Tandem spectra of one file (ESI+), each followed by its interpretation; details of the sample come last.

{"spectrum_id": 1, "precursor_mz": 696.5394, "z": "1+", "masses": [377.2325,359.2219,183.1017,167.1067,165.0910,153.0911,151.1118,149.0962,133.1013,109.0649,107.0855,99.0441,93.0699,81.0701], "heights": [68,43,45,39,33,27,38,44,30,34,27,100,27,29], "annotation": ["C22H33O5+","C22H31O4+","C10H15O3+","C10H15O2+","C10H13O2+","C9H13O2+","C10H15O+","","","C7H9O+","C8H11+","C5H7O2+","C7H9+","C6H9+"]}
Best ion formula, uncertain: C40H74NO8+. A better scan would help confirm this. tR 390 s.

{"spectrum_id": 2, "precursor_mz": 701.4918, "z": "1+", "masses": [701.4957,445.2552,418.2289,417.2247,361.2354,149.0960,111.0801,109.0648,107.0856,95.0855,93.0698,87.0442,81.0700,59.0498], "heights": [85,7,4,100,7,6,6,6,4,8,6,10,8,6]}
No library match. Formula: undetermined. By mass alone: 95.0855 C7H11+, 93.0698 C7H9+, 87.0442 C4H7O2+, 81.0700 C6H9+, 59.0498 C3H7O+. tR 395 s.

{"spectrum_id": 3, "precursor_mz": 652.5135, "z": "1+", "masses": [411.3618,393.3518,361.2376,183.1017,151.1116,147.1169,135.1170,133.1014,121.1014,107.0856,99.0442,95.0856,93.0700,81.0701], "heights": [100,66,84,62,51,43,48,45,48,51,56,55,44,73], "annotation": ["","","","C10H15O3+","C10H15O+","C11H15+","C10H15+","","","C8H11+","C5H7O2+","C7H11+","C7H9+","C6H9+"]}
Best ion formula, uncertain: C38H70NO7+. A better scan would help confirm this. tR 383 s.

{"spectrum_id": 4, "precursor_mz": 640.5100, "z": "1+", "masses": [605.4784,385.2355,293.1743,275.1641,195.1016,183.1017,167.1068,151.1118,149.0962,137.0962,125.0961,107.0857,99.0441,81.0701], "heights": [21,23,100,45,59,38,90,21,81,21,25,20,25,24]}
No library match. Formula: undetermined. By mass alone: 107.0857 C8H11+, 81.0701 C6H9+. tR 403 s.

{"spectrum_id": 5, "precursor_mz": 612.4811, "z": "1+", "masses": [294.1776,293.1744,275.1639,233.1536,195.1018,183.1017,167.1069,149.0963,121.1013,111.0805,109.1013,99.0441,93.0700,87.0442], "heights": [28,100,34,25,42,49,61,94,31,27,22,36,22,26], "annotation": ["","C17H25O4+","C17H23O3+","C15H21O2+","C11H15O3+","C10H15O3+","C10H15O2+","","","C7H11O+","C8H13+","C5H7O2+","C7H9+","C4H7O2+"]}
Best ion formula, uncertain: C35H66NO7+. tR 388 s.

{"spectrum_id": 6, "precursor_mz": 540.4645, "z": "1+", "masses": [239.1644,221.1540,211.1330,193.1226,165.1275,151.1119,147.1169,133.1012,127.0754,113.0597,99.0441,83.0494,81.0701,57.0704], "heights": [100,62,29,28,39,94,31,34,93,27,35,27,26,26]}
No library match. Ranked ion formulas (unconfirmed): C32H62NO5+ (100% of fragment height). By mass alone: 151.1119 C10H15O+, 147.1169 C11H15+, 83.0494 C5H7O+, 81.0701 C6H9+, 57.0704 C4H9+. tR 395 s.

{"spectrum_id": 7, "precursor_mz": 556.4600, "z": "1+", "masses": [521.4191,227.1279,209.1174,191.1067,167.1068,163.1119,149.0962,129.0546,127.0754,101.0598,99.0441,87.0442,83.0493,81.0701], "heights": [15,17,100,40,50,20,27,16,18,25,18,40,22,69], "annotation": ["C32H57O5+ (H2O + NH3 lost)","C12H19O4+","C12H17O3+","C12H15O2+","C10H15O2+","C11H15O+","","C6H9O3+","C7H11O2+","C5H9O2+","C5H7O2+","C4H7O2+","C5H7O+","C6H9+"]}
Ion C32H62NO6+, likely [M+NH4]+ of C32H58O6; structure open. tR 380 s.

{"spectrum_id": 8, "precursor_mz": 554.4811, "z": "1+", "masses": [221.1539,177.1274,163.1119,153.0912,151.0755,145.1013,139.0754,121.1013,119.0856,109.0649,97.0649,95.0492,81.0701,57.0704], "heights": [16,9,29,9,100,19,11,8,10,29,10,8,12,10], "annotation": ["C14H21O2+","C12H17O+","C11H15O+","C9H13O2+","C9H11O2+","C11H13+","C8H11O2+","","C9H11+","C7H9O+","C6H9O+","C6H7O+","C6H9+","C4H9+"]}
Best ion formula, uncertain: C33H64NO5+. Another ion of the same compound would help confirm this. tR 395 s.

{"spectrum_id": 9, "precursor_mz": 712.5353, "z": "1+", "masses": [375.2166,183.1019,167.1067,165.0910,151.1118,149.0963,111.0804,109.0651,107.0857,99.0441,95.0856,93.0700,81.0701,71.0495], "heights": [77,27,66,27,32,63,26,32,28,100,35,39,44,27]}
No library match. Ranked ion formulas (unconfirmed): C40H74NO9+ (96% of fragment height). If right, neutral C40H73NO9, [M+H]+. If C40H74NO9+: fragments: 375.2166 C22H31O5+, 183.1019 C10H15O3+, 167.1067 C10H15O2+, 165.0910 C10H13O2+, 151.1118 C10H15O+, 111.0804 C7H11O+, 109.0651 C7H9O+, 107.0857 C8H11+, 99.0441 C5H7O2+, 95.0856 C7H11+, 93.0700 C7H9+, 81.0701 C6H9+, 71.0495 C4H7O+. tR 386 s.

{"spectrum_id": 10, "precursor_mz": 680.5500, "z": "1+", "masses": [361.2379,209.1175,183.1017,167.1067,151.1119,133.1012,127.0754,119.0855,109.0649,107.0855,99.0440,95.0855,93.0700,81.0701], "heights": [65,81,100,64,71,70,79,65,63,75,61,63,64,77], "annotation": ["C22H33O4+","C12H17O3+","C10H15O3+","C10H15O2+","C10H15O+","","C7H11O2+","C9H11+","C7H9O+","C8H11+","C5H7O2+","C7H11+","C7H9+","C6H9+"]}
Best ion formula, uncertain: C40H74NO7+. Another ion of the same compound would help confirm this. tR 387 s.

{"spectrum_id": 11, "precursor_mz": 678.5300, "z": "1+", "masses": [361.2379,297.1693,279.1583,267.1588,209.1175,183.1018,167.1066,153.0911,151.1119,141.0911,139.0755,133.1014,107.0856,81.0700], "heights": [100,41,34,36,87,35,33,62,43,28,31,31,27,27], "annotation": ["C22H33O4+","C16H25O5+","C16H23O4+","C15H23O4+","C12H17O3+","C10H15O3+","C10H15O2+","C9H13O2+","C10H15O+","C8H13O2+","C8H11O2+","","C8H11+","C6H9+"]}
Ion C40H72NO7+, likely [M+NH4]+ of C40H68O7; structure open. tR 388 s.

{"spectrum_id": 12, "precursor_mz": 570.4744, "z": "1+", "masses": [297.2060,279.1953,261.1849,243.1747,179.1068,153.1276,151.1119,135.1169,133.1013,119.0856,109.1014,95.0857,93.0700,81.0701], "heights": [36,100,52,28,30,68,89,39,34,30,27,37,27,53], "annotation": ["C17H29O4+","C17H27O3+","C17H25O2+","C17H23O+","C11H15O2+","C10H17O+","C10H15O+","C10H15+","","C9H11+","C8H13+","C7H11+","C7H9+","C6H9+"]}
Best ion formula, uncertain: C33H64NO6+. tR 379 s.

{"spectrum_id": 13, "precursor_mz": 666.5300, "z": "1+", "masses": [361.2380,209.1174,195.1015,183.1017,167.1067,165.0912,153.0911,151.1119,149.0962,133.1011,107.0855,99.0441,87.0918,81.0701], "heights": [100,64,41,80,52,40,66,59,48,40,41,47,47,46], "annotation": ["C22H33O4+","C12H17O3+","C11H15O3+","C10H15O3+","C10H15O2+","C10H13O2+","C9H13O2+","C10H15O+","","","C8H11+","C5H7O2+","","C6H9+"]}
Best ion formula, uncertain: C39H72NO7+. A better scan would help confirm this. tR 399 s.
Structure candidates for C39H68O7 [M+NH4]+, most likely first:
- Uvaricin, CCCCCCCCCCC(OC(C)=O)C1CCC(C2CCC(C(O)CCCCCCCCCCCCC3=CC(C)OC3=O)O2)O1: 0.30
- none of these: 0.70

{"spectrum_id": 14, "precursor_mz": 395.3677, "z": "1+", "masses": [395.3684,173.1328,159.1169,147.1169,145.1012,133.1012,109.1012,107.0856,97.1013,95.0856,83.0857,81.0701,71.0859,57.0704], "heights": [100,24,57,40,69,43,25,23,25,42,23,61,30,27], "annotation": ["C29H47+ (precursor)","C13H17+","C12H15+","C11H15+","C11H13+","","C8H13+","C8H11+","C7H13+","C7H11+","C6H11+","C6H9+","C5H11+","C4H9+"]}
Ion C29H47+, likely [M+H-2H2O]+ of C29H50O2; structure open. tR 401 s.

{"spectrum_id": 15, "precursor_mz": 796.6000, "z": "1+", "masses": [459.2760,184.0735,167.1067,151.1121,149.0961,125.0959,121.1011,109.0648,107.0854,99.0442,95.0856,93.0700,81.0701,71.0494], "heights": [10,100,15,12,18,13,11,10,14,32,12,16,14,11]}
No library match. Formula: undetermined. By mass alone: 151.1121 C10H15O+, 107.0854 C8H11+, 95.0856 C7H11+, 93.0700 C7H9+, 81.0701 C6H9+, 71.0494 C4H7O+. tR 407 s.

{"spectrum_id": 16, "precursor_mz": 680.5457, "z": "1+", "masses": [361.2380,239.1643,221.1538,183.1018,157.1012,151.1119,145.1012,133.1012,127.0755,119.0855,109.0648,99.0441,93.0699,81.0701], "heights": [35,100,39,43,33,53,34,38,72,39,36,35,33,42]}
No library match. Ranked ion formulas (unconfirmed): C40H74NO7+ (100% of fragment height). If right, neutral C40H73NO7, [M+H]+. If C40H74NO7+: fragments: 361.2380 C22H33O4+, 239.1643 C14H23O3+, 221.1538 C14H21O2+, 183.1018 C10H15O3+, 157.1012 C12H13+, 151.1119 C10H15O+, 145.1012 C11H13+, 127.0755 C7H11O2+, 119.0855 C9H11+, 109.0648 C7H9O+, 99.0441 C5H7O2+, 93.0699 C7H9+, 81.0701 C6H9+. tR 399 s.

{"spectrum_id": 17, "precursor_mz": 645.4700, "z": "1+", "masses": [645.4704,389.2298,371.2439,361.2361,361.1986,333.1676,227.1276,125.0960,99.0440,97.1012,95.0857,81.0701,69.0450,57.0704], "heights": [100,12,7,7,64,35,16,6,6,6,9,7,10,10], "annotation": ["C37H66NaO7+ (precursor)","C21H34NaO5+","C20H35O6+","","C19H30NaO5+","C17H26NaO5+","C12H19O4+","","C5H7O2+","C7H13+","C7H11+","C6H9+","","C4H9+"]}
Ion C37H66NaO7+, likely [M+Na]+ of C37H66O7; structure open. A better scan would help confirm this. tR 399 s.

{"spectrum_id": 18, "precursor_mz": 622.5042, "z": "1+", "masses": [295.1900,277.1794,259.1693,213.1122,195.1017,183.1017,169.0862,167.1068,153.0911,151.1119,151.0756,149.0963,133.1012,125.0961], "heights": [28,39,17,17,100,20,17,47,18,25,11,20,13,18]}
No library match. Ranked ion formulas (unconfirmed): C37H68NO6+ (100% of fragment height). If right, neutral C37H64O6, [M+NH4]+. If C37H68NO6+: peaks explained: 295.1900 C17H27O4+, 277.1794 C17H25O3+, 259.1693 C17H23O2+, 213.1122 C11H17O4+, 195.1017 C11H15O3+, 183.1017 C10H15O3+, 169.0862 C9H13O3+, 167.1068 C10H15O2+, 153.0911 C9H13O2+, 151.1119 C10H15O+, 151.0756 C9H11O2+. tR 392 s.

{"spectrum_id": 19, "precursor_mz": 652.5148, "z": "1+", "masses": [361.2375,343.2273,297.1691,279.1586,267.1588,223.1330,209.1173,153.0911,151.1119,141.0910,139.0754,125.0961,111.0805,74.0967], "heights": [61,26,57,40,35,35,36,100,52,40,34,28,29,38], "annotation": ["","C22H31O3+","C16H25O5+","C16H23O4+","C15H23O4+","C13H19O3+","C12H17O3+","C9H13O2+","C10H15O+","C8H13O2+","C8H11O2+","","C7H11O+",""]}
Best ion formula, uncertain: C38H70NO7+. tR 393 s.

{"spectrum_id": 20, "precursor_mz": 584.4894, "z": "1+", "masses": [279.1961,193.1226,167.1062,155.1068,153.0909,151.1119,149.0959,111.0807,107.0854,99.0441,97.0652,95.0855,93.0700,81.0701], "heights": [30,47,33,53,31,100,30,36,30,36,33,46,37,57], "annotation": ["C17H27O3+","C12H17O2+","C10H15O2+","C9H15O2+","C9H13O2+","C10H15O+","","C7H11O+","C8H11+","C5H7O2+","C6H9O+","C7H11+","C7H9+","C6H9+"]}
Best ion formula, uncertain: C34H66NO6+. Another ion of the same compound would help confirm this. tR 394 s.

{"spectrum_id": 21, "precursor_mz": 696.5363, "z": "1+", "masses": [359.2221,262.2529,183.1018,167.1068,165.0912,151.1120,149.0964,137.0962,119.0856,107.0857,99.0442,95.0856,93.0700,81.0701], "heights": [48,100,65,49,41,56,50,73,55,42,88,50,59,46], "annotation": ["C22H31O4+","C18H32N+","C10H15O3+","C10H15O2+","C10H13O2+","C10H15O+","","C9H13O+","C9H11+","C8H11+","C5H7O2+","C7H11+","C7H9+","C6H9+"]}
Best ion formula, uncertain: C40H74NO8+. A better scan would help confirm this. tR 379 s.

{"spectrum_id": 22, "precursor_mz": 596.4883, "z": "1+", "masses": [277.1796,195.1016,183.1018,167.1069,155.1067,151.1119,149.0962,137.0961,133.1013,119.0856,109.1013,95.0856,93.0700,81.0701], "heights": [38,58,90,58,40,100,50,85,51,38,45,46,50,54], "annotation": ["C17H25O3+","C11H15O3+","C10H15O3+","C10H15O2+","C9H15O2+","C10H15O+","","C9H13O+","","C9H11+","C8H13+","C7H11+","C7H9+","C6H9+"]}
The ion is C35H66NO6+. A better scan would help confirm this. tR 382 s.

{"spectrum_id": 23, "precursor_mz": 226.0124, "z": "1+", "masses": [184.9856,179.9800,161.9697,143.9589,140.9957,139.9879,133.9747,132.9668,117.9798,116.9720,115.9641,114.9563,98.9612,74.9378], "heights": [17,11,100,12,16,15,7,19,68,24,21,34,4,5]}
Likely inorganic or metal-containing ion. tR 398 s.

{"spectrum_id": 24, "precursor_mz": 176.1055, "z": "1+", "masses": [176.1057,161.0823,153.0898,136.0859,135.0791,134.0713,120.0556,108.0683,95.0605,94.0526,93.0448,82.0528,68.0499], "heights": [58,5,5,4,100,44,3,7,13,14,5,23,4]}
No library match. Formula: undetermined. By mass alone: 134.0713 C7H8N3+. tR 397 s.

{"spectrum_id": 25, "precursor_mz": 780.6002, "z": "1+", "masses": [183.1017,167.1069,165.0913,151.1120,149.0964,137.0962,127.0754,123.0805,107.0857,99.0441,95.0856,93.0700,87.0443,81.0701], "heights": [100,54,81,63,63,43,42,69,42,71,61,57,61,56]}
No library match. Formula: undetermined. By mass alone: 151.1120 C10H15O+, 107.0857 C8H11+, 95.0856 C7H11+, 93.0700 C7H9+, 87.0443 C4H7O2+, 81.0701 C6H9+. tR 406 s.

{"spectrum_id": 26, "precursor_mz": 636.5212, "z": "1+", "masses": [413.3779,395.3673,189.1127,183.1016,159.1169,151.0753,133.1013,105.0701,99.0442,95.0856,93.0701,81.0702,59.0608,58.0657], "heights": [50,100,29,35,22,14,20,14,21,23,14,20,16,42], "annotation": ["C29H49O+","","C9H17O4+","C10H15O3+","C12H15+","C9H11O2+","","C8H9+","C5H7O2+","C7H11+","C7H9+","C6H9+","",""]}
Best ion formula, uncertain: C38H70NO6+. tR 389 s.

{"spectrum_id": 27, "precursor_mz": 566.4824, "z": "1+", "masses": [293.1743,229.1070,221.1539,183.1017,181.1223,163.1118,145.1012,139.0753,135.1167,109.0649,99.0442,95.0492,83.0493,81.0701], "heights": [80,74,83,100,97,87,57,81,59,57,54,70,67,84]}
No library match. Formula: undetermined. By mass alone: 145.1012 C11H13+, 135.1167 C10H15+, 109.0649 C7H9O+, 83.0493 C5H7O+, 81.0701 C6H9+. tR 385 s.

{"spectrum_id": 28, "precursor_mz": 656.5100, "z": "1+", "masses": [309.1696,291.1583,183.1014,167.1069,165.0912,149.0961,119.0859,111.0807,109.0650,99.0441,95.0856,95.0492,93.0700,81.0701], "heights": [34,56,48,50,44,54,31,36,33,100,50,44,38,54], "annotation": ["C17H25O5+","C17H23O4+","C10H15O3+","C10H15O2+","C10H13O2+","","C9H11+","C7H11O+","C7H9O+","C5H7O2+","C7H11+","C6H7O+","C7H9+","C6H9+"]}
Tentatively Squamostatin-A, CCCCCCC(O)CCCC(O)C1CCC(C(O)CCC(O)C2CCC(CCCCCCCCCC3=CC(C)OC3=O)O2)O1 or a related isomer (C37H66O8, [M+NH4]+). tR 381 s.

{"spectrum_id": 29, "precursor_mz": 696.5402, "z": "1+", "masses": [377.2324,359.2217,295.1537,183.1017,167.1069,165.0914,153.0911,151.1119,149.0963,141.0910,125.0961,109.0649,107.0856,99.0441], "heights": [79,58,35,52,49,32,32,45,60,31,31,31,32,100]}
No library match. Ranked ion formulas (unconfirmed): C40H74NO8+ (100% of fragment height). If right, neutral C40H73NO8, [M+H]+. If C40H74NO8+: fragment formulas: 377.2324 C22H33O5+, 359.2217 C22H31O4+, 295.1537 C16H23O5+, 183.1017 C10H15O3+, 167.1069 C10H15O2+, 165.0914 C10H13O2+, 153.0911 C9H13O2+, 151.1119 C10H15O+, 141.0910 C8H13O2+, 109.0649 C7H9O+, 107.0856 C8H11+, 99.0441 C5H7O2+. tR 401 s.

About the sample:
Species: Homo sapiens
MS platform: Q Exactive
Run details: material: oral cavity; clinical group: healthy; method: C18 positive ESI, Q Exactive; extract: ethanol-water (9:1)
Title: Amerindians UrbanizationGradient
